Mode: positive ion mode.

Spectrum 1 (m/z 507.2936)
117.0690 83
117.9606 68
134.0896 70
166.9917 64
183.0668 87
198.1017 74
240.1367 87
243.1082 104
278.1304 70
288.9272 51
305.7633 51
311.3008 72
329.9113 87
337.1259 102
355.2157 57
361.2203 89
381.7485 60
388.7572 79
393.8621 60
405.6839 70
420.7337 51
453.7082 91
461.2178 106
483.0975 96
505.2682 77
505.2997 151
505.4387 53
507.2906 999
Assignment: No confident match or formula. Elutes at 5.3 min.

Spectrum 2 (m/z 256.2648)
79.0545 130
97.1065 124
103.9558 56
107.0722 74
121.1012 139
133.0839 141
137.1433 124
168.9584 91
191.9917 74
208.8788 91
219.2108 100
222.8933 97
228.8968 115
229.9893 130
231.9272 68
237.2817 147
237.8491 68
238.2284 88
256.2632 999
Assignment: The ion is C16H34NO+. This scan alone may not settle the call. Elutes at 5.8 min.

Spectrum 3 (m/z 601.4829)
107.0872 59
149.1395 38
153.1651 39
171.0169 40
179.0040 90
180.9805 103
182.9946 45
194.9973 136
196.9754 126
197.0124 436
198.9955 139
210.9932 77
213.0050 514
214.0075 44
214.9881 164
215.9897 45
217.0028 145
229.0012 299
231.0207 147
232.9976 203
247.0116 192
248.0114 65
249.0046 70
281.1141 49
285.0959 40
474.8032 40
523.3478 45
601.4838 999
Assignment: Best ion formula, uncertain: C38H65O5+. This scan alone may not settle the call. Some main peaks are unassigned, so the spectrum may be mixed. Elutes at 8.2 min.

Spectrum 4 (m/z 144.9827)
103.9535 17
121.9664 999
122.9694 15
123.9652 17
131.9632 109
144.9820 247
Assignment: Likely inorganic or metal-containing ion. Confidence 0.80. Elutes at 7.6 min.

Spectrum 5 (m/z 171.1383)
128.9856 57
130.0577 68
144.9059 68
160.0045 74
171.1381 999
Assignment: C10H19O2+; most likely C10H18O2 as [M+H]+. No structure assigned. Elutes at 5.9 min.

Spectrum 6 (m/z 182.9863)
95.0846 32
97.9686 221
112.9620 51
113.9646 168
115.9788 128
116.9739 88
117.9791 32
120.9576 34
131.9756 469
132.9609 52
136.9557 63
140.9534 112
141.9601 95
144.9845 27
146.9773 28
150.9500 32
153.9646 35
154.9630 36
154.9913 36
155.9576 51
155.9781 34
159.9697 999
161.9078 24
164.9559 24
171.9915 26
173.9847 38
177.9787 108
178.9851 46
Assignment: Likely inorganic or metal-containing ion. Confidence 0.80. Elutes at 5.4 min.

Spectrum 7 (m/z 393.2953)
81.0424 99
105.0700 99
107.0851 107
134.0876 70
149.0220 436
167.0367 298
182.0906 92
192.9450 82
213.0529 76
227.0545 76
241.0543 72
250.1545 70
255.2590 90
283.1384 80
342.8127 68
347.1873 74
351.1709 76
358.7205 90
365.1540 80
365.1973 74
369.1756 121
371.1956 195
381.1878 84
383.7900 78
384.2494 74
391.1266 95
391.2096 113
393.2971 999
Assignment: Best ion formula, uncertain: C22H42NaO4+. This ion alone may not settle the call. Elutes at 5.3 min.

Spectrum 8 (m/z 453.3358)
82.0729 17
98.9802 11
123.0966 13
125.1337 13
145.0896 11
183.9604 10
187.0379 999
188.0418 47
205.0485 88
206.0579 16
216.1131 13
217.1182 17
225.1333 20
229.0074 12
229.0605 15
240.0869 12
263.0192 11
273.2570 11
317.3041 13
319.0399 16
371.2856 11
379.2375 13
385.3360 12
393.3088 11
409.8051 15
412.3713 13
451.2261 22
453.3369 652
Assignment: Best ion formula, uncertain: C30H45O3+. This scan alone may not settle the call. Confidence 0.80. Elutes at 8.1 min.
Fragment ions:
187.0379 C11H7O3+
453.3369 C30H45O3+ (precursor)

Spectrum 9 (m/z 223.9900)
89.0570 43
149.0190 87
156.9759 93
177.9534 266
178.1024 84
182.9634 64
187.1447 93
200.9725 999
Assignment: Likely inorganic or metal-containing ion. Confidence 0.80. Elutes at 7.5 min.

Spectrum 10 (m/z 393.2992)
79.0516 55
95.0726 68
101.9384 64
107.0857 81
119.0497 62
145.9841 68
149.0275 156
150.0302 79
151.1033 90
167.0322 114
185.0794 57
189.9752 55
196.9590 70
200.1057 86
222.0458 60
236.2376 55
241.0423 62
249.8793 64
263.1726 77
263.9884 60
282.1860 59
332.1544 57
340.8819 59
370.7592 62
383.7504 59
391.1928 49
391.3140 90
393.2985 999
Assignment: Best ion formula, uncertain: C24H41O4+. This scan alone may not settle the call. Elutes at 6.0 min.

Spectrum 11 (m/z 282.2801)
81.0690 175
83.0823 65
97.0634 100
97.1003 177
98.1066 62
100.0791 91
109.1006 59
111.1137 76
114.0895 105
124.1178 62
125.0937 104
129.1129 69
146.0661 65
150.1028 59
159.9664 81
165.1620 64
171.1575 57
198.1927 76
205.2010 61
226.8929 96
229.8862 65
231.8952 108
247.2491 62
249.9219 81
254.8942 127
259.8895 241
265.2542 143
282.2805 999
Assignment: Best ion formula, uncertain: C18H36NO+. Elutes at 6.1 min.

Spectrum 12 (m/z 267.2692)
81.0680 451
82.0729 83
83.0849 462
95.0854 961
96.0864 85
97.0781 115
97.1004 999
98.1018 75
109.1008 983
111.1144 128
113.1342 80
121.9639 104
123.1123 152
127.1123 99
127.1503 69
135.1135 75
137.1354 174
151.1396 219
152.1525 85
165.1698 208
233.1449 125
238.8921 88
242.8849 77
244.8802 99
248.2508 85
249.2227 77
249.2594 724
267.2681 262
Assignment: Best ion formula, uncertain: C18H35O+. May be an in-source fragment. Confidence 0.76. Elutes at 6.0 min.
Fragment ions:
83.0849 C6H11+
95.0854 C7H11+
97.1004 C7H13+
109.1008 C8H13+
127.1123 C8H15O+
267.2681 C18H35O+ (precursor)

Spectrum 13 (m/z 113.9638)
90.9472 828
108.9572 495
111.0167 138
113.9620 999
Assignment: Likely inorganic or metal-containing ion. Confidence 0.80. Elutes at 6.4 min.

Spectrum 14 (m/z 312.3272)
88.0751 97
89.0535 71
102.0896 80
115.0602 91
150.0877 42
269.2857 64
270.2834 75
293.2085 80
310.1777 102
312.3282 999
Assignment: Best ion formula, uncertain: C20H42NO+. This scan alone may not settle the call. Elutes at 7.4 min.

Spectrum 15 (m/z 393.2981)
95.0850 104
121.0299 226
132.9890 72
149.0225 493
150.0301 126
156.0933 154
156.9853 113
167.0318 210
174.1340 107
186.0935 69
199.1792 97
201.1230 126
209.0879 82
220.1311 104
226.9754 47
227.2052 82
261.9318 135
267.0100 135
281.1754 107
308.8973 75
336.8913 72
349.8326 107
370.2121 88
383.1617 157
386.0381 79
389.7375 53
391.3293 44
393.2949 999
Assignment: No annotation. Elutes at 6.4 min.

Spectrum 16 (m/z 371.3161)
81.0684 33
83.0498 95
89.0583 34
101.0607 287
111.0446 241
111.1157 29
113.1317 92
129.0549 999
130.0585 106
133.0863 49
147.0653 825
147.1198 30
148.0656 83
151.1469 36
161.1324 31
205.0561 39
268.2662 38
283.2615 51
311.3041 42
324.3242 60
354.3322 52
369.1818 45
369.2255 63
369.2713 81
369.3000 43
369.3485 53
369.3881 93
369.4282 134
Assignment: Tentatively Di(2-ethylhexyl) adipate, CCCCC(CC)COC(=O)CCCCC(=O)OCC(CC)CCCC (C22H42O4, [M+H]+). Likely class: Fatty Acyls. Confidence 0.68. Elutes at 6.2 min.
Chance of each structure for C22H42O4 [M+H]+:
Di(2-ethylhexyl) adipate, CCCCC(CC)COC(=O)CCCCC(=O)OCC(CC)CCCC, p=0.68
bis(2,2,4-trimethylpentyl) hexanedioate, CC(C)CC(C)(C)COC(=O)CCCCC(=O)OCC(C)(C)CC(C)C, p=0.05
Dioctyl adipate, CCCCCCCCOC(=O)CCCCC(=O)OCCCCCCCC, p=0.04
not listed, p=0.23
Fragment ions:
83.0498 C5H7O+
111.0446 C6H7O2+
113.1317 C8H17+
129.0549 C6H9O3+
147.0653 C6H11O4+
283.2615 C18H35O2+

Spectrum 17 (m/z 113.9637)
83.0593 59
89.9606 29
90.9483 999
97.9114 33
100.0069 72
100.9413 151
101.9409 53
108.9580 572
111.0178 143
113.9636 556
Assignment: Likely inorganic or metal-containing ion. Confidence 0.80. Elutes at 5.6 min.

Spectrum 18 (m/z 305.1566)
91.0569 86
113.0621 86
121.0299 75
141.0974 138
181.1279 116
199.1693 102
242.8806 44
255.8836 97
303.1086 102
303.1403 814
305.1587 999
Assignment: Ranked ion formulas (unconfirmed): C18H25O2S+, score 0.24. Elutes at 7.6 min.

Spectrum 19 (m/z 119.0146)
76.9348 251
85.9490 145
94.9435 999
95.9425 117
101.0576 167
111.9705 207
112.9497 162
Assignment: Likely inorganic or metal-containing ion. Confidence 0.80. Elutes at 5.4 min.

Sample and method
Acquired on: maXis
Run details: run type: blank; method: RP C18 LC-MS/MS positive, maXis qTOF
Title: AMG 500 antibiotics 09222016
Tags: Fecal, American Gut, antibiotic
MassIVE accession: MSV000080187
